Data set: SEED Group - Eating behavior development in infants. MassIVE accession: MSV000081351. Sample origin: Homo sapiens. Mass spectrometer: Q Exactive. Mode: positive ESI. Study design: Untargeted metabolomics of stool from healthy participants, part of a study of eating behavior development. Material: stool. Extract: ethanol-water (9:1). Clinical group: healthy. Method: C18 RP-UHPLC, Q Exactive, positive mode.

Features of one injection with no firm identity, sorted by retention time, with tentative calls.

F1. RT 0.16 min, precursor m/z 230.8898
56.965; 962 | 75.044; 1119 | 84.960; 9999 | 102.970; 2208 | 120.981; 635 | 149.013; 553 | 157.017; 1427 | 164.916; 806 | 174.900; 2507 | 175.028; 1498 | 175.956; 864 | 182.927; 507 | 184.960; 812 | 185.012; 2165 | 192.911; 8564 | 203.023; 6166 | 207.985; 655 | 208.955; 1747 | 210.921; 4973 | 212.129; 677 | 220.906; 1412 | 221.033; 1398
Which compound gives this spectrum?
Likely inorganic or metal-containing ion. Confidence 0.80.

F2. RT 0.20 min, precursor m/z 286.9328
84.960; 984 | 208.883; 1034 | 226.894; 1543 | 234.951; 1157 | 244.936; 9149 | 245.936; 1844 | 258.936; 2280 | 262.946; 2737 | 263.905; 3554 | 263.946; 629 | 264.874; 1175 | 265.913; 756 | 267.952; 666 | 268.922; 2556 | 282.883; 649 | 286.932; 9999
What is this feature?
Likely inorganic or metal-containing ion. Confidence 0.80.

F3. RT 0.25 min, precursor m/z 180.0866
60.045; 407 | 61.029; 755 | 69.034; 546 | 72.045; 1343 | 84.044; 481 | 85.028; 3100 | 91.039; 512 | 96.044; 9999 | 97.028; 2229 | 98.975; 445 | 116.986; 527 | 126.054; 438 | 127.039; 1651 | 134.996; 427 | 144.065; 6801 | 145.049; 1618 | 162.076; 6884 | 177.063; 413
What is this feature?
Precursor loses H2O to 162.076, H2O + NH3 to 145.049, 2 H2O to 144.065. [M+H]+ of C6H13NO5; a weak lead is Glucosamine, NC1C(O)OC(CO)C(O)C1O or something close to it. Class: Organooxygen compounds. Confidence 0.70.
Ranked candidates for C6H13NO5 [M+H]+: Glucosamine, NC1C(O)OC(CO)C(O)C1O 0.46; 3-amino-3-deoxy-glucopyranose, NC1C(O)C(O)OC(CO)C1O 0.17; 2-amino-3,4,5,6-tetrahydroxyhexanal, NC(C=O)C(O)C(O)C(O)CO 0.07; 1-amino-3,4,5,6-tetrahydroxyhexan-2-one, NCC(=O)C(O)C(O)C(O)CO 0.06; not listed 0.24

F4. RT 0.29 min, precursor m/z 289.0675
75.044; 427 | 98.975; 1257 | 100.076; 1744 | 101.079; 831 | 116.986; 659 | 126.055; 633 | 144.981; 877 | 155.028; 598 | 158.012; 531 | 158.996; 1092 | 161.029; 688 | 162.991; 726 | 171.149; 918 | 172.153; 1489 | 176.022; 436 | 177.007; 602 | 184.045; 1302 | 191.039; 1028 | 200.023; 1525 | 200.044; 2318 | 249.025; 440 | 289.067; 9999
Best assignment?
Fragments with one fitting formula: 126.055 C6H8NO2+, 100.076 C5H10NO+, 75.044 C3H7O2+. No formula scored well. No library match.

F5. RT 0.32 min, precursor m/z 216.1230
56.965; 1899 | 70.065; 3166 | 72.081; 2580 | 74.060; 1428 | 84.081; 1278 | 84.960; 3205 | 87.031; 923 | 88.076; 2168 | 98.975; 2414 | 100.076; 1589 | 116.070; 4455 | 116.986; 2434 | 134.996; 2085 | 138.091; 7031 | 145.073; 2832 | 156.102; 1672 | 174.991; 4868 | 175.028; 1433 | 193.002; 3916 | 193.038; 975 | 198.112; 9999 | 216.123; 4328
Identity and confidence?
Precursor loses H2O to 198.112, C2H4O2 to 156.102, C5H8O4 to 84.081, C6H10O4 to 70.065. Likely formula C10H17NO4 ([M+H]+, ion C10H18NO4+). Confidence 0.82.

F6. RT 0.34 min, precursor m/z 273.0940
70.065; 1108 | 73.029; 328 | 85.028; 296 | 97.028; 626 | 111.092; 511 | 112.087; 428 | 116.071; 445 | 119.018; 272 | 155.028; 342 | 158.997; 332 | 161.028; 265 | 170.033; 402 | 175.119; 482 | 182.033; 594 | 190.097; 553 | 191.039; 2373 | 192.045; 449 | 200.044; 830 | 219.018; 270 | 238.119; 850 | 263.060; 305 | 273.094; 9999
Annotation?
Fragments with one fitting formula: 111.092 C6H11N2+, 97.028 C5H5O2+, 70.065 C4H8N+. Possible markers: 70.065 (proline immonium). No formula scored well. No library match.

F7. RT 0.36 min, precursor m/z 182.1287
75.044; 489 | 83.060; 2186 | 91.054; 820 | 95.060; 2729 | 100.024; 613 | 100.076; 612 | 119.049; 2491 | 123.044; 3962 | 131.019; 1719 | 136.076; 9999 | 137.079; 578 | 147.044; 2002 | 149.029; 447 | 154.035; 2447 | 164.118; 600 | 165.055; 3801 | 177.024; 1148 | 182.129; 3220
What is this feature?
The ion is C9H16N3O+.

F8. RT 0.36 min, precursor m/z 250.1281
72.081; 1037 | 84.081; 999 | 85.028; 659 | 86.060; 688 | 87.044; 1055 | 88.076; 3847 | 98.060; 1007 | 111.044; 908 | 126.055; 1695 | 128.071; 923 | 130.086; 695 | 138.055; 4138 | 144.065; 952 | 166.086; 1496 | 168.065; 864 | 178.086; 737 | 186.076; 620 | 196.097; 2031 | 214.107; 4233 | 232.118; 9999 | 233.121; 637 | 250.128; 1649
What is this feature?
Precursor loses H2O to 232.118, 2 H2O to 214.107, 3 H2O to 196.097, C6H10O5 to 88.076. Likely formula C10H19NO6 ([M+H]+, ion C10H20NO6+). Confidence 0.88.
